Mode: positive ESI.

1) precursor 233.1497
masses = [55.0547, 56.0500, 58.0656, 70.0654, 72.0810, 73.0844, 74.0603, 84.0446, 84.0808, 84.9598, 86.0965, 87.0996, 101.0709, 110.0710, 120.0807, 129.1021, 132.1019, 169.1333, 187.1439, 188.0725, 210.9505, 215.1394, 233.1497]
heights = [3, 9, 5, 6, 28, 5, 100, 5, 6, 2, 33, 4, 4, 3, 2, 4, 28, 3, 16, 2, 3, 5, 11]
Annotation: Precursor loses CH2O2 to 187.1439. Peaks explained: 86.0965 C5H12N+, 74.0603 C3H8NO+, 72.0810 C4H10N+. C10H21N2O4+; most likely C10H20N2O4 as [M+H]+. No structure assigned. Estimated probability 0.97. RT 67 s.
Ranked candidates for C10H20N2O4 [M+H]+: Threonylleucine, CC(C)CC(NC(=O)C(N)C(C)O)C(=O)O, p=0.07 | Thr-Ile, CCC(C)C(NC(=O)C(N)C(C)O)C(=O)O, p=0.06 | other, p=0.87

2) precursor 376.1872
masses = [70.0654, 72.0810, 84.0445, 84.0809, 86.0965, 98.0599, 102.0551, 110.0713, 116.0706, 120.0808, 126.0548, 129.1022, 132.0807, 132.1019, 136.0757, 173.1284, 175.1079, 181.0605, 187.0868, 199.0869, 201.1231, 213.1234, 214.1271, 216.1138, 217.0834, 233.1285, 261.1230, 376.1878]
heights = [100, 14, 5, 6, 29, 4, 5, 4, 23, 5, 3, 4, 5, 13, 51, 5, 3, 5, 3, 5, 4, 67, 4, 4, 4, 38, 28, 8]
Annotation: Assigned ions: 213.1234 C10H17N2O3+, 70.0654 C4H8N+. Likely Tyr-Pro-Pro, NC(Cc1ccc(O)cc1)C(=O)N1CCCC1C(=O)N1CCCC1C(=O)O or a close isomer (C19H25N3O5, [M+H]+). Class: Polypeptides. Estimated probability 0.72. RT 68 s.
Ranked candidates for C19H25N3O5 [M+H]+: Tyr-Pro-Pro, NC(Cc1ccc(O)cc1)C(=O)N1CCCC1C(=O)N1CCCC1C(=O)O, p=0.72 | other, p=0.28

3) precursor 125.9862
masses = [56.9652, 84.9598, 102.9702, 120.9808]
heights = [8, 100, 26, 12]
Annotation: Probably not a sample metabolite as such: calcium adduct ion, CaC3H4NO2+. Estimated probability 0.65. RT 69 s.

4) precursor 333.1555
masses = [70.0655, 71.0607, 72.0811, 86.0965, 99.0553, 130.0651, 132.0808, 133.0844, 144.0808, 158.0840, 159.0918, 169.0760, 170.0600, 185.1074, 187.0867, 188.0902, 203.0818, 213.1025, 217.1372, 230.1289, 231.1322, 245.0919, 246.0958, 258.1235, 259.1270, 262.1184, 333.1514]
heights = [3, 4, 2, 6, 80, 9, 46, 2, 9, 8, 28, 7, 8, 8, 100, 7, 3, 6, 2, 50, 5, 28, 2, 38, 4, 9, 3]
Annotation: Precursor loses C2H5NO2 to 258.1235. Peaks explained: 258.1235 C14H16N3O2+, 230.1289 C13H16N3O+, 187.0867 C11H11N2O+, 159.0918 C10H11N2+, 132.0808 C9H10N+, 99.0553 C4H7N2O+. Likely CC(N)C(=O)NC(Cc1c[nH]c2ccccc12)C(=O)NCC(=O)O or a close isomer (C16H20N4O4, [M+H]+). Estimated probability 0.75. RT 72 s.
Ranked candidates for C16H20N4O4 [M+H]+: CC(N)C(=O)NC(Cc1c[nH]c2ccccc12)C(=O)NCC(=O)O, p=0.75 | other, p=0.25

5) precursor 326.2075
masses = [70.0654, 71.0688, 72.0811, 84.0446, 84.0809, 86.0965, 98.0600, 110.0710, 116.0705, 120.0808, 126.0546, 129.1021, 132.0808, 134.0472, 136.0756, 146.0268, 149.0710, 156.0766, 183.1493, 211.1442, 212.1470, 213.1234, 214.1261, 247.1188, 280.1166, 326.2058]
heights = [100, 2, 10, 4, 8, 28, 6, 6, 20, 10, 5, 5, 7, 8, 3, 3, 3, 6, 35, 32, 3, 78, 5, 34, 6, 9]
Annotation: Tentatively Ile-Pro-Pro, CCC(C)C(N)C(=O)N1CCCC1C(=O)N1CCCC1C(=O)O or a related isomer (C16H27N3O4, [M+H]+). Estimated probability 0.55. RT 73 s.
Ranked candidates for C16H27N3O4 [M+H]+: Ile-Pro-Pro, CCC(C)C(N)C(=O)N1CCCC1C(=O)N1CCCC1C(=O)O, p=0.55 | Leu-Pro-Pro, CC(C)CC(N)C(=O)N1CCCC1C(=O)N1CCCC1C(=O)O, p=0.13 | other, p=0.32

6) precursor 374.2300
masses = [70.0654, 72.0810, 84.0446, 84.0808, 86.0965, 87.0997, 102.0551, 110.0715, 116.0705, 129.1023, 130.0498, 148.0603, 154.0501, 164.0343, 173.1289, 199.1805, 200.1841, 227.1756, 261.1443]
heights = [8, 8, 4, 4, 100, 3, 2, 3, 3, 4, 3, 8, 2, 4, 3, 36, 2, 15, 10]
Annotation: Peaks explained: 261.1443 C11H21N2O5+, 227.1756 C12H23N2O2+, 199.1805 C11H23N2O+, 86.0965 C5H12N+. Tentatively Ile-Ile-Glu, CCC(C)C(N)C(=O)NC(C(=O)NC(CCC(=O)O)C(=O)O)C(C)CC or a related isomer (C17H31N3O6, [M+H]+). Estimated probability 0.51. RT 73 s.
Ranked candidates for C17H31N3O6 [M+H]+: Ile-Ile-Glu, CCC(C)C(N)C(=O)NC(C(=O)NC(CCC(=O)O)C(=O)O)C(C)CC, p=0.16 | Leu-Leu-Glu, CC(C)CC(N)C(=O)NC(CC(C)C)C(=O)NC(CCC(=O)O)C(=O)O, p=0.10 | Ile-Leu-Glu, CCC(C)C(N)C(=O)NC(CC(C)C)C(=O)NC(CCC(=O)O)C(=O)O, p=0.07 | Leu-Ile-Glu, CCC(C)C(NC(=O)C(N)CC(C)C)C(=O)NC(CCC(=O)O)C(=O)O, p=0.05 | other, p=0.62

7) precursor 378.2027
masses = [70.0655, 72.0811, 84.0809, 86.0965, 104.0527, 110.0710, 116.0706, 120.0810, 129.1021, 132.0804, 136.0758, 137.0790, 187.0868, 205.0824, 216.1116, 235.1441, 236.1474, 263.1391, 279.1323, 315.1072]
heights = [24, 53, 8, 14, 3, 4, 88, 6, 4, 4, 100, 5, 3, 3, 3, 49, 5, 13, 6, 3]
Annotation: Main product ions: 235.1441 C13H19N2O2+, 136.0758 C8H10NO+, 116.0706 C5H10NO2+, 72.0811 C4H10N+. Tentatively Tyr-Val-Pro, CC(C)C(NC(=O)C(N)Cc1ccc(O)cc1)C(=O)N1CCCC1C(=O)O or a related isomer (C19H27N3O5, [M+H]+). Class: Carboxylic acids and derivatives. Estimated probability 0.52. RT 73 s.
Ranked candidates for C19H27N3O5 [M+H]+: Val-Tyr-Pro, CC(C)C(N)C(=O)NC(Cc1ccc(O)cc1)C(=O)N1CCCC1C(=O)O, p=0.27 | Tyr-Val-Pro, CC(C)C(NC(=O)C(N)Cc1ccc(O)cc1)C(=O)N1CCCC1C(=O)O, p=0.20 | other, p=0.53

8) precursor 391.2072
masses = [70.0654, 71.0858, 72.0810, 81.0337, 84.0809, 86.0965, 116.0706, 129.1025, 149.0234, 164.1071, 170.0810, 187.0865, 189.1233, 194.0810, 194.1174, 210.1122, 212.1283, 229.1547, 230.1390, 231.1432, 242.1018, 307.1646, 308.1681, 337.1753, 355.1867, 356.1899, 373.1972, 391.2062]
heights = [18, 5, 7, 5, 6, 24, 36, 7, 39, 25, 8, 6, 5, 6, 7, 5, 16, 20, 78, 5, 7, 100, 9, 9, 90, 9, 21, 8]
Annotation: Precursor loses H2O to 373.1972, 2 H2O to 355.1867, C6H10O5 to 229.1547. C17H31N2O8+; most likely C17H30N2O8 as [M+H]+. No structure assigned. This scan alone may not settle the call. Estimated probability 0.92. RT 74 s.
Ranked candidates for C17H30N2O8 [M+H]+: CC(C)CC(NCC(=O)C(O)C(O)C(O)CO)C(=O)N1CCCC1C(=O)O (in silico), p=0.13 | other, p=0.87

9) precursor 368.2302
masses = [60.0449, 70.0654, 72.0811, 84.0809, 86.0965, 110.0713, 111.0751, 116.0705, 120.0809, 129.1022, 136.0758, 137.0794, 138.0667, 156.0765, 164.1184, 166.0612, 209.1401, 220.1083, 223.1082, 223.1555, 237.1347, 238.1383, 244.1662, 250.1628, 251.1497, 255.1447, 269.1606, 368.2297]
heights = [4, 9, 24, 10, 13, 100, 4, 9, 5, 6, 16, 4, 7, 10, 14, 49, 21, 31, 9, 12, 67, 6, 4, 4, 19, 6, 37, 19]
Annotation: Fragments: 237.1347 C11H17N4O2+, 166.0612 C7H8N3O2+, 110.0713 C5H8N3+. Tentatively CC(C)CC(NC(=O)C(Cc1cnc[nH]1)NC(=O)C(N)C(C)C)C(=O)O or a related isomer (C17H29N5O4, [M+H]+). Estimated probability 0.52. RT 75 s.
Ranked candidates for C17H29N5O4 [M+H]+: CCC(C)C(NC(=O)C(Cc1cnc[nH]1)NC(=O)C(N)C(C)C)C(=O)O, p=0.12 | CC(C)CC(NC(=O)C(Cc1cnc[nH]1)NC(=O)C(N)C(C)C)C(=O)O, p=0.12 | other, p=0.76

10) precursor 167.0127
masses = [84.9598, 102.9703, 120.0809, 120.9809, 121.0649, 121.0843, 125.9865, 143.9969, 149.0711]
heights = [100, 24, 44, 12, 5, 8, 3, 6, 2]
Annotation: Probably not a sample metabolite as such: calcium adduct ion, CaC5H7N2O2+. Estimated probability 0.86. RT 77 s.

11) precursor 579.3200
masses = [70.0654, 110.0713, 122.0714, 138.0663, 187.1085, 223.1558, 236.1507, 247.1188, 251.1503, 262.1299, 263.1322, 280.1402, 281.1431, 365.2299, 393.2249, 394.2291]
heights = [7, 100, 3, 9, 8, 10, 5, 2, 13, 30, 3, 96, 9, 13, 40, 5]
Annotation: Fragments with one fitting formula: 138.0663 C6H8N3O+, 110.0713 C5H8N3+, 70.0654 C4H8N+. RT 78 s.

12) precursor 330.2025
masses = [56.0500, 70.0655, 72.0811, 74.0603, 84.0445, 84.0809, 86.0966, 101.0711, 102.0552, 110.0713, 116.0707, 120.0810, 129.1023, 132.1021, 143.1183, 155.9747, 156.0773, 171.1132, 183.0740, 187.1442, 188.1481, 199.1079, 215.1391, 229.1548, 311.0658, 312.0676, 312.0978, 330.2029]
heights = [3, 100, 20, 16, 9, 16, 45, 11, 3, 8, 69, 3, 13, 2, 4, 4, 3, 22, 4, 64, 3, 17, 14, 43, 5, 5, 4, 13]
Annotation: Fragment formulas: 187.1442 C9H19N2O2+, 116.0707 C5H10NO2+, 86.0966 C5H12N+, 70.0655 C4H8N+. C15H28N3O5+; most likely C15H27N3O5 as [M+H]+. No structure assigned. Estimated probability 0.98. RT 79 s.
Ranked candidates for C15H27N3O5 [M+H]+: Thr-Ile-Pro, CCC(C)C(NC(=O)C(N)C(C)O)C(=O)N1CCCC1C(=O)O, p=0.18 | Thr-Pro-Ile, CCC(C)C(NC(=O)C1CCCN1C(=O)C(N)C(C)O)C(=O)O, p=0.04 | other, p=0.78

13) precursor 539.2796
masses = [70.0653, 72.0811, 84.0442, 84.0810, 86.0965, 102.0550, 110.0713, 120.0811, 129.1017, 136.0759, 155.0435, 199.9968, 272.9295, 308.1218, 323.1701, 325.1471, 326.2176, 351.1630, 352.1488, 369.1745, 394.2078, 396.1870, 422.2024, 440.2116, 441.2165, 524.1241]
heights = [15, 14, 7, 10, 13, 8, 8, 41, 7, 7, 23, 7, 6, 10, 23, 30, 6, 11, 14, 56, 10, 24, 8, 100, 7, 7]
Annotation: Fragments with one fitting formula: 136.0759 C8H10NO+, 120.0811 C8H10N+, 110.0713 C5H8N3+, 102.0550 C4H8NO2+, 86.0965 C5H12N+, 84.0810 C5H10N+, 72.0811 C4H10N+, 70.0653 C4H8N+. RT 80 s.

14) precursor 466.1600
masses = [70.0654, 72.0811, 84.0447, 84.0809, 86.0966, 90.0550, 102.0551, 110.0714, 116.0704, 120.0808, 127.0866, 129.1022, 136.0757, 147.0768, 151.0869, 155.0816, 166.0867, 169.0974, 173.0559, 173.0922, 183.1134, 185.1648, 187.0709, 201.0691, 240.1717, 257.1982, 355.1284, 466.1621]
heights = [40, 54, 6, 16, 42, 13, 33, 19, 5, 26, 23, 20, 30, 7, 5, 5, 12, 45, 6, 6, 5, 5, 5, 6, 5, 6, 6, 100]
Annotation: Tentative formulas, best first: C24H24N3O7+ 0.81; C16H28N5O9S+ 0.14. The first would be C24H23N3O7 as [M+H]+. Assuming C24H24N3O7+: fragments: 169.0974 C8H13N2O2+, 136.0757 C8H10NO+, 102.0551 C4H8NO2+, 86.0966 C5H12N+, 72.0811 C4H10N+, 70.0654 C4H8N+. RT 81 s.

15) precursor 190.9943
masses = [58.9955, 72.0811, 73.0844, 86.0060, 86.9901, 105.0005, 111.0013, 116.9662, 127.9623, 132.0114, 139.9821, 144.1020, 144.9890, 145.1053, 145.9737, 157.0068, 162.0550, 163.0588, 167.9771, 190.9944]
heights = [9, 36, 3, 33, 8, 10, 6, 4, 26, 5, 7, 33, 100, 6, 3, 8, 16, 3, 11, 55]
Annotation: Precursor loses CH2O2 to 144.9890. RT 82 s.

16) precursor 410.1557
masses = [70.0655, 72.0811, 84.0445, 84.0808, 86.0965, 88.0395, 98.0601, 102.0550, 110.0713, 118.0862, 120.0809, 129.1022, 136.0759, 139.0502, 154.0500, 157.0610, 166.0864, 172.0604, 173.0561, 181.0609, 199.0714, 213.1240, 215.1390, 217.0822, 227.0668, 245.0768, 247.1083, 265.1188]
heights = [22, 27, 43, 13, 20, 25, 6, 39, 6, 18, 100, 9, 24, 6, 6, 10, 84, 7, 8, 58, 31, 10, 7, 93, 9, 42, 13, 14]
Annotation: Peaks explained: 217.0822 C8H13N2O5+, 120.0809 C8H10N+. Likely Glu-Asp-Phe, NC(CCC(=O)O)C(=O)NC(CC(=O)O)C(=O)NC(Cc1ccccc1)C(=O)O or a close isomer (C18H23N3O8, [M+H]+). Estimated probability 0.71. RT 82 s.
Ranked candidates for C18H23N3O8 [M+H]+: Glu-Asp-Phe, NC(CCC(=O)O)C(=O)NC(CC(=O)O)C(=O)NC(Cc1ccccc1)C(=O)O, p=0.71 | other, p=0.29

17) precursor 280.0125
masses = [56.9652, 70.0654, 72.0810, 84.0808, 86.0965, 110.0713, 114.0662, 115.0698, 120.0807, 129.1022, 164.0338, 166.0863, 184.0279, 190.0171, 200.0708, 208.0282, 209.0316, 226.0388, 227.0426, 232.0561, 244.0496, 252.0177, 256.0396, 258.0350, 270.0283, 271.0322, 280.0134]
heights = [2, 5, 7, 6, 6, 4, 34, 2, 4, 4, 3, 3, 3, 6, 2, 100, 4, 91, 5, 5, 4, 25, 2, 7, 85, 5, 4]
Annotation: Precursor loses CO to 252.0177. Fragments with one fitting formula: 72.0810 C4H10N+. RT 84 s.

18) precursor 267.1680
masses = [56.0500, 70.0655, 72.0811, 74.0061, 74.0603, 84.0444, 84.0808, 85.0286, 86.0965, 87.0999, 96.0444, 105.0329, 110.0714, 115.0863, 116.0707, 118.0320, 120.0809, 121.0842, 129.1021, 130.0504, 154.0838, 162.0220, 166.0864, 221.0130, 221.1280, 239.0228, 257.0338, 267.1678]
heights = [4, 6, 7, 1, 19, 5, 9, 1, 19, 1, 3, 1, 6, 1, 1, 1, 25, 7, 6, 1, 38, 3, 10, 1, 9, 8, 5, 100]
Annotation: Assigned ions: 154.0838 C6H13NNaO2+, 120.0809 C8H10N+, 86.0965 C5H12N+, 74.0603 C3H8NO+. Tentatively Leucylleucine, CC(C)CC(N)C(=O)NC(CC(C)C)C(=O)O or a related isomer (C12H24N2O3, [M+Na]+). Class: Carboxylic acids and derivatives. Estimated probability 0.57. RT 85 s.
Ranked candidates for C12H24N2O3 [M+Na]+: Isoleucylisoleucine, CCC(C)C(N)C(=O)NC(C(=O)O)C(C)CC, p=0.06 | H-Ile-Leu-OH, CCC(C)C(N)C(=O)NC(CC(C)C)C(=O)O, p=0.04 | Leucylleucine, CC(C)CC(N)C(=O)NC(CC(C)C)C(=O)O, p=0.04 | other, p=0.86

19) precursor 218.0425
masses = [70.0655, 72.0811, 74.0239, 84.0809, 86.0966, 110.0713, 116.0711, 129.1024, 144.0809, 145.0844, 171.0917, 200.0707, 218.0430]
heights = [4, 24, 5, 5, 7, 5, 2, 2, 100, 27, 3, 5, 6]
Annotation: The ion is C9H9NNaO4+. This ion alone may not settle the call. Much of the strong signal is not assigned to this ion. RT 85 s.

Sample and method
Source: Homo sapiens
Acquired on: Q Exactive
Preparation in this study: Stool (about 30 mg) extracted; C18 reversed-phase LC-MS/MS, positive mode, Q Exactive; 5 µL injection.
Run details: method: C18 reversed-phase, positive mode, Q Exactive; clinical group: inflammatory bowel disease; material: feces
Dataset: SEED - Hyperbaric
Tags: stool
MassIVE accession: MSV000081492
